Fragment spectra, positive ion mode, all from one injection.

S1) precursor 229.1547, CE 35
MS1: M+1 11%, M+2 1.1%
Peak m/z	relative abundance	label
60.0808	24	C3H10N+ protonated trimethylamine
70.0652	25	C4H8N+ pyrrolinium (proline/pyrrolidine immonium)
114.0550	6	C5H8NO2+
124.0759	9	C7H10NO+
142.0863	82	C7H12NO2+
170.0812	7	C8H12NO3+
208.1864	5
229.1547	999	precursor
Annotation: Likely Tmap, CC(C(=O)N1CCCC1C(=O)[O-])[N+](C)(C)C (C11H21N2O3, [M]+). Likely class: Carboxylic acids and derivatives. Confidence 0.70. Retention time: 1.2 min.
Chance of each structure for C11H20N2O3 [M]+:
  Tmap, CC(C(=O)N1CCCC1C(=O)[O-])[N+](C)(C)C 0.70
  other 0.30

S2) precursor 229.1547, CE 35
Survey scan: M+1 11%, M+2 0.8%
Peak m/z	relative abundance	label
59.0685	81
60.0807	349	C3H10N+
61.0841	111
70.0652	345	C4H8N+
71.0685	210
84.0808	121	C5H10N+
88.0394	94	C3H6NO2+
116.0708	279	C5H10NO2+
124.0755	90	C7H10NO+
127.0867	82	C6H11N2O+
142.0863	647	C7H12NO2+
143.0897	999
158.0814	129	C7H12NO3+
171.0766	116	C7H11N2O3+
171.0851	158
184.1080	132
189.1236	144	C8H17N2O3+
196.0606	90
Annotation: Ion formula C11H21N2O3+; adduct and structure open. Confidence 0.95. Retention time: 1.2 min.

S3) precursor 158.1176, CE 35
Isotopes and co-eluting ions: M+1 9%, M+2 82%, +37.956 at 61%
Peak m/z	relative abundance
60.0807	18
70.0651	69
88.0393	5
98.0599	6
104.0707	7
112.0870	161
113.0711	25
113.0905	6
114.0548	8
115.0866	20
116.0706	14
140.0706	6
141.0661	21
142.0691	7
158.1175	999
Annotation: Likely formula C8H15NO2 ([M+H]+, ion C8H16NO2+). Retention time: 1.2 min.

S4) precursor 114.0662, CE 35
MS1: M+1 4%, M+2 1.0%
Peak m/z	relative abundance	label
44.0495	129	C2H6N+
72.0443	7	C3H6NO+
86.0713	68	C3H8N3+
114.0662	999	precursor
Annotation: Likely formula C4H7N3O ([M+H]+, ion C4H8N3O+). Confidence 0.81. Retention time: 1.2 min.
Chance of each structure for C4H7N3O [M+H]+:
  Creatinine, CN1CC(=O)NC1=N 0.36
  other 0.64

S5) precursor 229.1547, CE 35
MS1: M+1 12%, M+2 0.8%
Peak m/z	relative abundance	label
58.0651	97	C3H8N+
60.0809	296	C3H10N+
70.0652	374	C4H8N+
84.0808	271	C5H10N+
100.0759	121	C5H10NO+
116.0708	181	C5H10NO2+
125.0790	146
127.0867	146	C6H11N2O+
130.0500	122	C5H8NO3+
132.0656	89	C5H10NO3+
140.9983	86
142.0864	487	C7H12NO2+
143.0897	999
167.1182	212	C9H15N2O+
171.0849	114
172.1089	92
184.1085	87
185.1288	397	C9H17N2O2+
Annotation: Ion formula C11H21N2O3+; adduct and structure open. Likely class: Carboxylic acids and derivatives. This scan alone may not settle the call. Confidence 0.97. Retention time: 1.2 min.

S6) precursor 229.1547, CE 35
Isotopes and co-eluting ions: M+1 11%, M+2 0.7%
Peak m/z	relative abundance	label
58.0653	108	C3H8N+
60.0809	257	C3H10N+
70.0651	465	C4H8N+
71.0686	156
84.0808	129	C5H10N+
116.0707	328	C5H10NO2+
125.0793	92
126.1029	76
132.0655	92	C5H10NO3+
142.0863	674	C7H12NO2+
143.0896	999
158.0812	116	C7H12NO3+
171.0764	94	C7H11N2O3+
171.0848	110
184.1080	110
189.1244	133	C8H17N2O3+
189.1353	157
196.0606	140
Annotation: Ion formula C11H21N2O3+; adduct and structure open. This scan alone may not settle the call. Confidence 0.93. Retention time: 1.1 min.

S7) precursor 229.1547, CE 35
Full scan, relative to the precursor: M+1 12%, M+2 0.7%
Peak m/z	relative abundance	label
58.0651	6	C3H8N+
60.0808	25	C3H10N+ protonated trimethylamine
70.0652	24	C4H8N+ pyrrolinium (proline/pyrrolidine immonium)
124.0757	7	C7H10NO+
142.0863	82	C7H12NO2+
143.0893	7
170.0811	12	C8H12NO3+
229.1547	999	precursor
Annotation: Likely Tmap, CC(C(=O)N1CCCC1C(=O)[O-])[N+](C)(C)C (C11H21N2O3, [M]+). Likely class: Carboxylic acids and derivatives. Confidence 0.71. Retention time: 1.1 min.
Chance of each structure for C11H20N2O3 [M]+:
  Tmap, CC(C(=O)N1CCCC1C(=O)[O-])[N+](C)(C)C 0.71
  other 0.29

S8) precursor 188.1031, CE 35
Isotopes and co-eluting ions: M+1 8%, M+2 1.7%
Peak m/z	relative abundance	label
57.0699	26
60.0556	94
67.0542	47	C5H7+
84.0808	999	C5H10N+
85.0648	343	C5H9O+
85.0841	44
100.0758	29
102.0915	47	C5H12NO+
126.0913	28
128.0708	24
130.0499	30
144.1131	183	C6H14N3O+
147.0250	34
188.1030	556	precursor
Annotation: Likely formula C7H13N3O3 ([M+H]+, ion C7H14N3O3+). Confidence 0.84. Retention time: 1.1 min.
Chance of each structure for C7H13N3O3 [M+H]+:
  6-(diaminomethylideneamino)-2-oxohexanoic acid, NC(N)=NCCCCC(=O)C(=O)O 0.37
  5-guanidino-3-methyl-2-oxopentanoic acid, CC(CCNC(=N)N)C(=O)C(=O)O 0.10
  other 0.53

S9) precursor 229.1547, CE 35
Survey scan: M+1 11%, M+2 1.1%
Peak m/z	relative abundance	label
60.0807	280	C3H10N+
70.0651	300	C4H8N+
84.0808	882	C5H10N+
100.0757	753	C5H10NO+
116.0705	248	C5H10NO2+
126.0914	100	C7H12NO+
126.1026	216
127.0866	852	C6H11N2O+
130.0499	120	C5H8NO3+
132.0655	120	C5H10NO3+
140.9981	257
142.0864	352	C7H12NO2+
143.0895	634
167.1180	537	C9H15N2O+
171.0848	114
172.0972	117	C8H14NO3+
185.1286	999	C9H17N2O2+
214.1192	166
Annotation: Ion formula C11H21N2O3+; adduct and structure open. This scan alone may not settle the call. Confidence 0.95. Retention time: 1.2 min.
Chance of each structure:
  Tmap, CC(C(=O)N1CCCC1C(=O)[O-])[N+](C)(C)C as [M]+ 0.21
  C[N+](C)(C)CCC(=O)N1CCCC1C(=O)O as [M]+ (in silico) 0.03
  other 0.76

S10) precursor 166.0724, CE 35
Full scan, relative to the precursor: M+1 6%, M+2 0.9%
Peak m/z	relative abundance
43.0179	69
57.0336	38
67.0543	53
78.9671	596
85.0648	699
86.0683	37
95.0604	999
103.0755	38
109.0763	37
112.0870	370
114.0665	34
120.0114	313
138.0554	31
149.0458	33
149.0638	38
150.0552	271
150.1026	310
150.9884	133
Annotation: Ion formula C6H8N5O+; adduct and structure open. This scan alone may not settle the call. Much of the strong signal is not assigned to this ion. Retention time: 1.2 min.

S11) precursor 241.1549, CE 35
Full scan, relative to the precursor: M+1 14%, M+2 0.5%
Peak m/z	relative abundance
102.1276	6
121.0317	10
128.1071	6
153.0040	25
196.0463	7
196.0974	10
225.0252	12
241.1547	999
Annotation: Ion formula C12H21N2O3+; adduct and structure open. This scan alone may not settle the call. Retention time: 1.1 min.

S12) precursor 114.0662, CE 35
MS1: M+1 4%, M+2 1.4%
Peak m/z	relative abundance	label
44.0495	137	C2H6N+
72.0443	7	C3H6NO+
86.0713	71	C3H8N3+
114.0662	999	precursor
Annotation: Likely formula C4H7N3O ([M+H]+, ion C4H8N3O+). Confidence 0.82. Retention time: 1.1 min.
Chance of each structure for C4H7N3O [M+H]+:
  Creatinine, CN1CC(=O)NC1=N 0.36
  other 0.64

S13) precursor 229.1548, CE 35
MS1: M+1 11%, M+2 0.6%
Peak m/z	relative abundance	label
58.0651	6	C3H8N+
60.0807	20	C3H10N+
70.0651	28	C4H8N+
114.0549	6	C5H8NO2+
124.0758	8	C7H10NO+
142.0863	80	C7H12NO2+
143.0898	6
170.0810	12	C8H12NO3+
188.1030	18
213.0987	7
229.1547	999	precursor
Annotation: [M]+ of C11H21N2O3; best candidate, uncertain: Tmap, CC(C(=O)N1CCCC1C(=O)[O-])[N+](C)(C)C. Likely class: Carboxylic acids and derivatives. Confidence 0.70. Retention time: 1.1 min.
Chance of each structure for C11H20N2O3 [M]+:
  Tmap, CC(C(=O)N1CCCC1C(=O)[O-])[N+](C)(C)C 0.70
  other 0.30

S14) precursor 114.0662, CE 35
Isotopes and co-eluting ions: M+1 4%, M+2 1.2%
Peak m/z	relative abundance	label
44.0495	130	C2H6N+
72.0443	11	C3H6NO+
86.0713	62	C3H8N3+
114.0662	999	precursor
Annotation: Likely formula C4H7N3O ([M+H]+, ion C4H8N3O+). Confidence 0.84. Retention time: 1.2 min.
Chance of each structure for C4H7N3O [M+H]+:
  Creatinine, CN1CC(=O)NC1=N 0.36
  other 0.64

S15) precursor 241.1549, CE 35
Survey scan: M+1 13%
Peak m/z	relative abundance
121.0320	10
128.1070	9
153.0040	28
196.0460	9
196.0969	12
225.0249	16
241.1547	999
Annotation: Ion formula C12H21N2O3+; adduct and structure open. This scan alone may not settle the call. Retention time: 1.2 min.

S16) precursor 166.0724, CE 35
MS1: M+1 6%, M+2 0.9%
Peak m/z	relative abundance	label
85.0647	17
103.9384	5
124.0506	16	C5H6N3O+
149.0458	43	C6H5N4O+
166.0724	999	precursor
Annotation: Likely formula C6H7N5O ([M+H]+, ion C6H8N5O+). Confidence 0.88. Retention time: 1.2 min.
Chance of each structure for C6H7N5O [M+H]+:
  7-MeG, Cn1cnc2nc(N)nc(O)c21 0.36
  9-Methylguanine, Cn1cnc2c(O)nc(N)nc21 0.15
  2-Pyrazinoylguanidine, NC(N)=NC(=O)c1cnccn1 0.04
  other 0.45

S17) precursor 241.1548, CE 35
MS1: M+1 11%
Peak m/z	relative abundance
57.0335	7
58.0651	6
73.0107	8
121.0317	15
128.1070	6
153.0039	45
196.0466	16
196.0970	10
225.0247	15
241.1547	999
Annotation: Ion formula C12H21N2O3+; adduct and structure open. This scan alone may not settle the call. Retention time: 1.2 min.

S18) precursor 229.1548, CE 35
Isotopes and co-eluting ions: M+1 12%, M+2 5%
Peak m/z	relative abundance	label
58.0651	8	C3H8N+
60.0807	19	C3H10N+ protonated trimethylamine
70.0651	30	C4H8N+ pyrrolinium (proline/pyrrolidine immonium)
100.0757	25	C5H10NO+
114.0550	8	C5H8NO2+
124.0755	14	C7H10NO+
142.0862	79	C7H12NO2+
170.0812	21	C8H12NO3+
229.1546	999	precursor
Annotation: Likely Tmap, CC(C(=O)N1CCCC1C(=O)[O-])[N+](C)(C)C (C11H21N2O3, [M]+). Likely class: Carboxylic acids and derivatives. Confidence 0.71. Retention time: 1.2 min.
Chance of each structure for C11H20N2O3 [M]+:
  Tmap, CC(C(=O)N1CCCC1C(=O)[O-])[N+](C)(C)C 0.71
  other 0.29

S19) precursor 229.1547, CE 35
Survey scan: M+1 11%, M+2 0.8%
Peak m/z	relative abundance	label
58.0651	8	C3H8N+
60.0807	24	C3H10N+ protonated trimethylamine
70.0651	18	C4H8N+ pyrrolinium (proline/pyrrolidine immonium)
124.0756	11	C7H10NO+
142.0863	84	C7H12NO2+
143.0896	8
170.0812	12	C8H12NO3+
229.1547	999	precursor
Annotation: Likely Tmap, CC(C(=O)N1CCCC1C(=O)[O-])[N+](C)(C)C (C11H21N2O3, [M]+). Likely class: Carboxylic acids and derivatives. Confidence 0.71. Retention time: 1.1 min.
Chance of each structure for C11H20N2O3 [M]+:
  Tmap, CC(C(=O)N1CCCC1C(=O)[O-])[N+](C)(C)C 0.71
  other 0.29

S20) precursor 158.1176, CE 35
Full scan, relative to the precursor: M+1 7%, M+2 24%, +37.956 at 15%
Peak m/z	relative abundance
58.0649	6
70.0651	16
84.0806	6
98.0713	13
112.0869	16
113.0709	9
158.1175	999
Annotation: Ion formula probably C8H16NO2+. Retention time: 1.1 min.

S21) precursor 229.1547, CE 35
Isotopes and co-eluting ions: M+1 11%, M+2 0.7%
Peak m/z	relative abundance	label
58.0651	9	C3H8N+
60.0808	20	C3H10N+ protonated trimethylamine
70.0652	26	C4H8N+ pyrrolinium (proline/pyrrolidine immonium)
124.0758	11	C7H10NO+
142.0863	89	C7H12NO2+
170.0815	12	C8H12NO3+
229.1547	999	precursor
Annotation: Likely Tmap, CC(C(=O)N1CCCC1C(=O)[O-])[N+](C)(C)C (C11H21N2O3, [M]+). Likely class: Carboxylic acids and derivatives. Confidence 0.71. Retention time: 1.1 min.
Chance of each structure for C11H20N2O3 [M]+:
  Tmap, CC(C(=O)N1CCCC1C(=O)[O-])[N+](C)(C)C 0.71
  other 0.29

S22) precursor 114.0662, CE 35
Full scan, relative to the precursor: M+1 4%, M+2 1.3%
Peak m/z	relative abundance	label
44.0495	132	C2H6N+
72.0444	10	C3H6NO+
86.0713	58	C3H8N3+
114.0662	999	precursor
Annotation: Likely formula C4H7N3O ([M+H]+, ion C4H8N3O+). Confidence 0.84. Retention time: 1.2 min.
Chance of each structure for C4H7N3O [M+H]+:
  Creatinine, CN1CC(=O)NC1=N 0.36
  other 0.64

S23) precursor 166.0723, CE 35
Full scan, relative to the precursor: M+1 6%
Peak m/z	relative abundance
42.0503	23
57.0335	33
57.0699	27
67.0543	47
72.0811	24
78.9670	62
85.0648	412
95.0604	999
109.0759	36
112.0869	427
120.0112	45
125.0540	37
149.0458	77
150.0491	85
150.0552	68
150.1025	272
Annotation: Ion formula C6H8N5O+; adduct and structure open. This scan alone may not settle the call. Retention time: 1.2 min.

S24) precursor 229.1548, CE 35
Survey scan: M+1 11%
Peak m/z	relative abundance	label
58.0652	8	C3H8N+
60.0808	23	C3H10N+ protonated trimethylamine
70.0652	26	C4H8N+ pyrrolinium (proline/pyrrolidine immonium)
114.0551	5	C5H8NO2+
124.0757	12	C7H10NO+
142.0863	90	C7H12NO2+
143.0897	5
170.0815	8	C8H12NO3+
229.1547	999	precursor
Annotation: Likely Tmap, CC(C(=O)N1CCCC1C(=O)[O-])[N+](C)(C)C (C11H21N2O3, [M]+). Likely class: Carboxylic acids and derivatives. Confidence 0.71. Retention time: 1.1 min.
Chance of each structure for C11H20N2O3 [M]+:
  Tmap, CC(C(=O)N1CCCC1C(=O)[O-])[N+](C)(C)C 0.71
  other 0.29

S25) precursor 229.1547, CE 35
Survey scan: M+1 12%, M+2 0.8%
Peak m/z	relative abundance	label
58.0651	7	C3H8N+
60.0807	23	C3H10N+ protonated trimethylamine
70.0651	22	C4H8N+ pyrrolinium (proline/pyrrolidine immonium)
124.0756	9	C7H10NO+
142.0863	97	C7H12NO2+
143.0898	7
170.0813	8	C8H12NO3+
229.1547	999	precursor
Annotation: Likely Tmap, CC(C(=O)N1CCCC1C(=O)[O-])[N+](C)(C)C (C11H21N2O3, [M]+). Likely class: Carboxylic acids and derivatives. Confidence 0.71. Retention time: 1.2 min.
Chance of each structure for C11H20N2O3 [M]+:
  Tmap, CC(C(=O)N1CCCC1C(=O)[O-])[N+](C)(C)C 0.71
  other 0.29

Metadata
Acquired on: Thermo Orbitrap Exploris 480
Run type: pooled QC
Sample: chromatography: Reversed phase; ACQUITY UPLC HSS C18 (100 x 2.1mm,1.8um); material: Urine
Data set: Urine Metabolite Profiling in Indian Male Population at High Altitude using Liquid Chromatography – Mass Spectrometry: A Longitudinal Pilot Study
